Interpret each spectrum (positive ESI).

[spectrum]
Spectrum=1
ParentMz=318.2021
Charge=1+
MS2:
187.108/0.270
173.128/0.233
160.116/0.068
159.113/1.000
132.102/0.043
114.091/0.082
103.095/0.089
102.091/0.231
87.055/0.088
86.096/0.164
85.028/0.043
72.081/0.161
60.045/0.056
Likely formula C14H27N3O5 ([M+H]+, ion C14H28N3O5+). Class: Carboxylic acids and derivatives. Retention time: 127 s.
Peak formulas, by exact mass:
  60.045 = C2H6NO+
  72.081 = C4H10N+
  85.028 = C4H5O2+
  86.096 = C5H12N+
  87.055 = C3H7N2O+
  102.091 = C5H12NO+
  114.091 = C6H12NO+
  132.102 = C6H14NO2+ loss of C8H14N2O3
  159.113 = C7H15N2O2+ loss of C7H13NO3
  173.128 = C8H17N2O2+ loss of C6H11NO3
  187.108 = C8H15N2O3+ loss of C6H13NO2
Chance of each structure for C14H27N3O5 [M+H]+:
  Ser-Val-Leu, CC(C)CC(NC(=O)C(NC(=O)C(N)CO)C(C)C)C(=O)O, p=0.25
  Ser-Val-Ile, CCC(C)C(NC(=O)C(NC(=O)C(N)CO)C(C)C)C(=O)O, p=0.12
  none of these, p=0.63

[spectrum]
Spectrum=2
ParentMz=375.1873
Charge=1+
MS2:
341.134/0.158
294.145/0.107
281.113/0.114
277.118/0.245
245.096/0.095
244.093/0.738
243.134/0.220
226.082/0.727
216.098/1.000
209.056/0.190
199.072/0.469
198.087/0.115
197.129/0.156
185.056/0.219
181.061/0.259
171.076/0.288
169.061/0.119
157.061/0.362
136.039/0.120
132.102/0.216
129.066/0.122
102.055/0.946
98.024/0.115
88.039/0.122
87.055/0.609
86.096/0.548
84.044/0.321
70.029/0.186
Tentatively Asn-Glu-Ile, CCC(C)C(NC(=O)C(CCC(=O)O)NC(=O)C(N)CC(N)=O)C(=O)O or a related isomer (C15H26N4O7, [M+H]+). Retention time: 52 s.
Peak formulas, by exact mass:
  70.029 = C3H4NO+
  84.044 = C4H6NO+
  86.096 = C5H12N+
  87.055 = C3H7N2O+
  88.039 = C3H6NO2+
  98.024 = C4H4NO2+
  102.055 = C4H8NO2+
  129.066 = C5H9N2O2+
  132.102 = C6H14NO2+
  136.039 = C7H6NO2+
  157.061 = C6H9N2O3+
  169.061 = C7H9N2O3+
  171.076 = C7H11N2O3+
  181.061 = C8H9N2O3+ loss of C7H18N2O4
  185.056 = C7H9N2O4+ loss of C8H18N2O3
  197.129 = C10H17N2O2+ loss of C5H10N2O5
  198.087 = C8H12N3O3+ loss of C7H15NO4
  199.072 = C8H11N2O4+ loss of C7H16N2O3
  216.098 = C8H14N3O4+ loss of C7H13NO3
  226.082 = C9H12N3O4+ loss of C6H15NO3
  243.134 = C11H19N2O4+ loss of C4H8N2O3
  244.093 = C9H14N3O5+ loss of C6H13NO2
  277.118 = C14H17N2O4+ loss of CH10N2O3
  281.113 = C13H17N2O5+ loss of C2H10N2O2
  294.145 = C14H20N3O4+ loss of CH7NO3
Chance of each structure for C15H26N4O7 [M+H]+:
  Asn-Glu-Ile, CCC(C)C(NC(=O)C(CCC(=O)O)NC(=O)C(N)CC(N)=O)C(=O)O, p=0.07
  Asn-Glu-Leu, CC(C)CC(NC(=O)C(CCC(=O)O)NC(=O)C(N)CC(N)=O)C(=O)O, p=0.06
  none of these, p=0.87

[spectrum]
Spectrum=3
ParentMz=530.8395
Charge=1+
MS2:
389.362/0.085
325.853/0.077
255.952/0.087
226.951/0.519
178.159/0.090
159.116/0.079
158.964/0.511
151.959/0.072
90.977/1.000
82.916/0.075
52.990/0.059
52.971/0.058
Reads as salt cluster ion (C5H9O12Cl2Na7K+). Retention time: 436 s.

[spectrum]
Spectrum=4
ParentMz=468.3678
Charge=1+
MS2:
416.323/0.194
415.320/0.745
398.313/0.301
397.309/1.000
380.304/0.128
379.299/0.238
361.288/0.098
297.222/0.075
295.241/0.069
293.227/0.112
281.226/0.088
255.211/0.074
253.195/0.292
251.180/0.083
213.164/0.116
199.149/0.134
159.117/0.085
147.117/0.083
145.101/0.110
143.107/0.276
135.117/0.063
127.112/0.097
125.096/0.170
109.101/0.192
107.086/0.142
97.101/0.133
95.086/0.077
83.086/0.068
[M+NH4]+ of C27H46O5, probably trihydroxycholestanoic acid, CC(CCCC(C)C1CCC2C3C(O)CC4CC(O)CCC4(C)C3CC(O)C12C)C(=O)O. Retention time: 255 s.
Peak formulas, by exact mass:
  83.086 = C6H11+
  95.086 = C7H11+
  97.101 = C7H13+
  107.086 = C8H11+
  109.101 = C8H13+
  125.096 = C8H13O+
  127.112 = C8H15O+
  135.117 = C10H15+
  143.107 = C8H15O2+ (*C(C)CCCC(C)C(=O)O)
  145.101 = C11H13+
  147.117 = C11H15+
  159.117 = C12H15+
  199.149 = C15H19+
  213.164 = C16H21+
  251.180 = C19H23+
  253.195 = C19H25+
  255.211 = C19H27+
  379.299 = C27H39O+ loss of H11NO4
  397.309 = C27H41O2+ loss of H9NO3
  415.320 = C27H43O3+ loss of 2 H2O + NH3
Chance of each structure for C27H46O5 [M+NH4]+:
  trihydroxycholestanoic acid, CC(CCCC(C)C1CCC2C3C(O)CC4CC(O)CCC4(C)C3CC(O)C12C)C(=O)O, p=0.73
  CC(CCCC(C)C1CC(O)C2C3C(O)CC4CC(O)CCC4(C)C3CCC12C)C(=O)O, p=0.03
  none of these, p=0.24

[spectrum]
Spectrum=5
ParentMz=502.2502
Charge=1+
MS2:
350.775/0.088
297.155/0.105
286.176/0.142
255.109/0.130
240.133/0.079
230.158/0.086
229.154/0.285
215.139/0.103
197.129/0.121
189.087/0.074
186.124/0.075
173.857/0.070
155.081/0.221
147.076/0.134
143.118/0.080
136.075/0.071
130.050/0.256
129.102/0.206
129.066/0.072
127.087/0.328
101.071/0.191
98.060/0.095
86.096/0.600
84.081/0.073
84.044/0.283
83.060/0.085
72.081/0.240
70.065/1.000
Likely formula C21H35N5O9 ([M+H]+, ion C21H36N5O9+). Retention time: 134 s.
Peak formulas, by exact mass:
  70.065 = C4H8N+
  72.081 = C4H10N+
  83.060 = C4H7N2+
  84.044 = C4H6NO+
  84.081 = C5H10N+
  86.096 = C5H12N+
  98.060 = C5H8NO+
  101.071 = C4H9N2O+
  127.087 = C6H11N2O+
  129.066 = C5H9N2O2+
  129.102 = C6H13N2O+
  130.050 = C5H8NO3+
  136.075 = C8H10NO+
  143.118 = C7H15N2O+
  147.076 = C5H11N2O3+
  155.081 = C7H11N2O2+
  186.124 = C8H16N3O2+
  189.087 = C7H13N2O4+
  197.129 = C10H17N2O2+
  215.139 = C10H19N2O3+
  229.154 = C11H21N2O3+
  240.133 = C11H18N3O3+
  255.109 = C10H15N4O4+
  286.176 = C13H24N3O4+

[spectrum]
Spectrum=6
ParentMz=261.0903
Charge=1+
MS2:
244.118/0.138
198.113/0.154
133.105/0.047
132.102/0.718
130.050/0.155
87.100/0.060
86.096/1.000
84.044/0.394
Best ion formula, uncertain: C10H17N2O4S+. Retention time: 67 s.
Peak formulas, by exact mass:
  84.044 = C4H6NO+ loss of C6H11NO3S
  86.096 = C5H12N+ loss of C5H5NO4S
  130.050 = C5H8NO3+ loss of C5H9NOS
  132.102 = C6H14NO2+ loss of C4H3NO2S
  198.113 = C10H16NO3+ loss of HNOS

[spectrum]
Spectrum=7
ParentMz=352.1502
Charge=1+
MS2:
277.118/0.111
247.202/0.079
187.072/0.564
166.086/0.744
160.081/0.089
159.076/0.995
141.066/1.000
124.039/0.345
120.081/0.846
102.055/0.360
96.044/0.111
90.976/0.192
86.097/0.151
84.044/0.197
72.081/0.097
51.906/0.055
Tentatively Gly-Glu-Phe, NCC(=O)NC(CCC(=O)O)C(=O)NC(Cc1ccccc1)C(=O)O or a related isomer (C16H21N3O6, [M+H]+). Retention time: 90 s.
Peak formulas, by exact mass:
  72.081 = C4H10N+
  84.044 = C4H6NO+
  86.097 = C5H12N+
  96.044 = C5H6NO+
  102.055 = C4H8NO2+
  120.081 = C8H10N+
  124.039 = C6H6NO2+
  141.066 = C6H9N2O2+
  159.076 = C6H11N2O3+ loss of C10H11NO3
  166.086 = C9H12NO2+ loss of C7H10N2O4
  187.072 = C7H11N2O4+ loss of C9H11NO2
  277.118 = C14H17N2O4+ loss of C2H5NO2
Chance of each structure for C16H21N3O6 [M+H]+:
  Gly-Glu-Phe, NCC(=O)NC(CCC(=O)O)C(=O)NC(Cc1ccccc1)C(=O)O, p=0.68
  Glu-Gly-Phe, NC(CCC(=O)O)C(=O)NCC(=O)NC(Cc1ccccc1)C(=O)O, p=0.04
  none of these, p=0.28

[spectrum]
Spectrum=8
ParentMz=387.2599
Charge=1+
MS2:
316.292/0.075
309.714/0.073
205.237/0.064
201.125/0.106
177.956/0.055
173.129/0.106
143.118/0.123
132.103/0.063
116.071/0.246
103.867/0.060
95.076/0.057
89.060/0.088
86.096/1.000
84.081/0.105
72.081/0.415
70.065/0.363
Best ion formula, uncertain: C18H35N4O5+. Retention time: 135 s.
Peak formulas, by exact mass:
  70.065 = C4H8N+
  72.081 = C4H10N+
  84.081 = C5H10N+
  86.096 = C5H12N+
  116.071 = C5H10NO2+
  132.103 = C6H14NO2+
  143.118 = C7H15N2O+
  173.129 = C8H17N2O2+

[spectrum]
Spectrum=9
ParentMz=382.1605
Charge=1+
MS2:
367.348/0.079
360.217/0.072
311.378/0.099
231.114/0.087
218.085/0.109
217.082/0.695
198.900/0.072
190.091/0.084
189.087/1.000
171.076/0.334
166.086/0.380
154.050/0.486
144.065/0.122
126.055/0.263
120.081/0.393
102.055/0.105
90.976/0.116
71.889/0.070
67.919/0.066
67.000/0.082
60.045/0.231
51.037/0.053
[M+H]+ of C17H23N3O7; probably Ser-Glu-Phe, NC(CO)C(=O)NC(CCC(=O)O)C(=O)NC(Cc1ccccc1)C(=O)O or a near isomer. Retention time: 96 s.
Peak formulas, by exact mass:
  60.045 = C2H6NO+
  102.055 = C4H8NO2+
  120.081 = C8H10N+
  126.055 = C6H8NO2+
  144.065 = C6H10NO3+
  154.050 = C7H8NO3+
  166.086 = C9H12NO2+
  171.076 = C7H11N2O3+
  189.087 = C7H13N2O4+ loss of C10H11NO3
  217.082 = C8H13N2O5+ loss of C9H11NO2
Chance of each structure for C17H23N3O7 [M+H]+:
  Ser-Glu-Phe, NC(CO)C(=O)NC(CCC(=O)O)C(=O)NC(Cc1ccccc1)C(=O)O, p=0.73
  none of these, p=0.27

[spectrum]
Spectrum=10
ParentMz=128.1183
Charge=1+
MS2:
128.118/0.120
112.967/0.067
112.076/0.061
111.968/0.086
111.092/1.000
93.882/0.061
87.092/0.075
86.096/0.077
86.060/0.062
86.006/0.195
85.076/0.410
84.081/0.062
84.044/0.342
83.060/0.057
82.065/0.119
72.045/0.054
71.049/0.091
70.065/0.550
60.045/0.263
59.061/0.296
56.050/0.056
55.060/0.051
Likely formula C6H13N3 ([M+H]+, ion C6H14N3+). Retention time: 407 s.
Peak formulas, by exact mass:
  56.050 = C3H6N+ loss of C3H8N2
  59.061 = C2H7N2+ loss of C4H7N
  70.065 = C4H8N+ loss of C2H6N2
  82.065 = C5H8N+ loss of CH6N2
  83.060 = C4H7N2+ loss of C2H7N
  84.081 = C5H10N+ loss of CH4N2
  85.076 = C4H9N2+ loss of C2H5N
  86.096 = C5H12N+ loss of CH2N2
  87.092 = C4H11N2+ loss of C2H3N
  111.092 = C6H11N2+ loss of NH3
  128.118 = C6H14N3+ (precursor)

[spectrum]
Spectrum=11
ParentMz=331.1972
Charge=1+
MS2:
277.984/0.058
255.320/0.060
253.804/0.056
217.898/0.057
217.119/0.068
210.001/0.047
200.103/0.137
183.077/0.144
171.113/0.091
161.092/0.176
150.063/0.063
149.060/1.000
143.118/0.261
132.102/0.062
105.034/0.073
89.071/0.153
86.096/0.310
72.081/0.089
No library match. Formula candidates: C14H27N4O5+, score 0.68. Top candidate: [M+H]+ of C14H26N4O5. Under C14H27N4O5+: fragment formulas: 217.119 C9H17N2O4+, 200.103 C8H14N3O3+, 183.077 C8H11N2O3+, 171.113 C8H15N2O2+, 161.092 C6H13N2O3+, 149.060 C9H9O2+, 143.118 C7H15N2O+, 132.102 C6H14NO2+, 105.034 C7H5O+, 89.071 C3H9N2O+, 86.096 C5H12N+, 72.081 C4H10N+. Retention time: 54 s.

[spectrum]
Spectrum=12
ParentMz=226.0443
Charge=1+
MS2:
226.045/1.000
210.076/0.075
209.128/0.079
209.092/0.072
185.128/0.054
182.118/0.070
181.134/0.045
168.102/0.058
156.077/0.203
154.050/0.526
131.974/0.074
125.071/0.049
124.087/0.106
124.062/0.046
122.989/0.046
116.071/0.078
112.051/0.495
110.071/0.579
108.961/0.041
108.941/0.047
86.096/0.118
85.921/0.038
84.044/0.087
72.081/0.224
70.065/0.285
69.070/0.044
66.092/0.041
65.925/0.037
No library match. Formula: undetermined. Low-mass fragments fit 154.050 C7H8NO3+, 112.051 C4H6N3O+, 84.044 C4H6NO+. Retention time: 22 s.

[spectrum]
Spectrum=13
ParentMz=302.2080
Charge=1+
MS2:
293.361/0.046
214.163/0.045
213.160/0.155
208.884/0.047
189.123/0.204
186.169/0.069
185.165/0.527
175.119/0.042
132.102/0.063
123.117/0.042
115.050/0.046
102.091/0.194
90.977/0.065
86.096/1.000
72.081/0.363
Best ion formula, uncertain: C14H28N3O4+. Retention time: 45 s.
Peak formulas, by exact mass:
  72.081 = C4H10N+
  86.096 = C5H12N+
  102.091 = C5H12NO+
  115.050 = C4H7N2O2+ loss of C10H21NO2
  123.117 = C9H15+ loss of C5H13N3O4
  132.102 = C6H14NO2+ loss of C8H14N2O2
  185.165 = C10H21N2O+ loss of C4H7NO3
  189.123 = C8H17N2O3+ loss of C6H11NO
  213.160 = C11H21N2O2+ loss of C3H7NO2
Chance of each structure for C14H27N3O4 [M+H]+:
  Leu-Val-Ala, CC(C)CC(N)C(=O)NC(C(=O)NC(C)C(=O)O)C(C)C, p=0.09
  Leu-Ala-Val, CC(C)CC(N)C(=O)NC(C)C(=O)NC(C(=O)O)C(C)C, p=0.08
  Ile-Val-Ala, CCC(C)C(N)C(=O)NC(C(=O)NC(C)C(=O)O)C(C)C, p=0.06
  Val-Leu-Ala, CC(C)CC(NC(=O)C(N)C(C)C)C(=O)NC(C)C(=O)O, p=0.06
  Val-Ile-Ala, CCC(C)C(NC(=O)C(N)C(C)C)C(=O)NC(C)C(=O)O, p=0.06
  none of these, p=0.65

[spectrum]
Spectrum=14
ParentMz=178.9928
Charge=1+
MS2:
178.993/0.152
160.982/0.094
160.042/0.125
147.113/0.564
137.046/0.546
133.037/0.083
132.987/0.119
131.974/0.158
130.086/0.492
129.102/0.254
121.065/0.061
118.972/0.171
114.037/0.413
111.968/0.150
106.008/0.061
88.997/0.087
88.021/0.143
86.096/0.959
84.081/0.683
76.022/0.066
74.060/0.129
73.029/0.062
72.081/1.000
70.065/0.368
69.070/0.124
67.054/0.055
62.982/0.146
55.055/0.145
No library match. Formula: undetermined. Mass differences fit CH2O2 to 132.987, C2H4O2 to 118.972. Retention time: 19 s.

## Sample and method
Sample origin: Mus sp.
Instrument: Q Exactive
This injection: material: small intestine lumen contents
Title: Mice GI lumen contents
